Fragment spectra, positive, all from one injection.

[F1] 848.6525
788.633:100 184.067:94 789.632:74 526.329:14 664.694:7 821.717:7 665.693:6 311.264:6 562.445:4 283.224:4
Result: Best ion formula, uncertain: C50H91NO7P+. A better scan would help confirm this. Elutes at 1368 s.

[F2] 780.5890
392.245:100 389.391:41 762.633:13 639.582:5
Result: Best ion formula, uncertain: C45H83NO7P+. Elutes at 1363 s.

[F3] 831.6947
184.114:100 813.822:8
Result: Best ion formula, uncertain: C47H96N2O7P+. A better scan would help confirm this. Elutes at 1350 s.

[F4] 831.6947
184.073:100[C5H15NO4P+]
Result: Probably SM 42:1;O3, C47H95N2O7P, as [M+H]+. (p = 0.73). Elutes at 1350 s.

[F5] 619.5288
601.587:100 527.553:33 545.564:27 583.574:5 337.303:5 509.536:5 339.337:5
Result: Ion formula C39H71O5+; adduct and structure open. A better scan would help confirm this. Some main peaks are unassigned, so the spectrum may be mixed. Elutes at 1350 s.

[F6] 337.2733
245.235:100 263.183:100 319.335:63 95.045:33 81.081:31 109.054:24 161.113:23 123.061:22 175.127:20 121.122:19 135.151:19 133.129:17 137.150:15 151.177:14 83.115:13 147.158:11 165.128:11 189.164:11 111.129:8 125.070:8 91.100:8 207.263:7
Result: Best ion formula, uncertain: C21H37O3+. Some main peaks are unassigned, so the spectrum may be mixed. Elutes at 1349 s.

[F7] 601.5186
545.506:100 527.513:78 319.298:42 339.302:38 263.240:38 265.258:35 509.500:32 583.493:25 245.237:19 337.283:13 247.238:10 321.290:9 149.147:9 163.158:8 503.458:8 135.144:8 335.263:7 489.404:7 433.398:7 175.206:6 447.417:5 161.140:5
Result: Best ion formula, uncertain: C39H69O4+. Some main peaks are unassigned, so the spectrum may be mixed. Elutes at 1348 s.

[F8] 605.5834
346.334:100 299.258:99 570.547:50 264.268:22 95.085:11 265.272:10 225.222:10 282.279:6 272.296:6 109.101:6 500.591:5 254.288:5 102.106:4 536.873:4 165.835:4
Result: Reads as inorganic or metal-containing ion. A better scan would help confirm this. (p = 0.78). Elutes at 1361 s.

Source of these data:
MS platform: LTQ Velos ETD
Study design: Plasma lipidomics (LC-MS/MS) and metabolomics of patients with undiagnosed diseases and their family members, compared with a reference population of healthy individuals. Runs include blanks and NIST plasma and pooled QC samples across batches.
Run type: pooled QC
Method: LC-MS/MS lipidomics, positive mode
Dataset: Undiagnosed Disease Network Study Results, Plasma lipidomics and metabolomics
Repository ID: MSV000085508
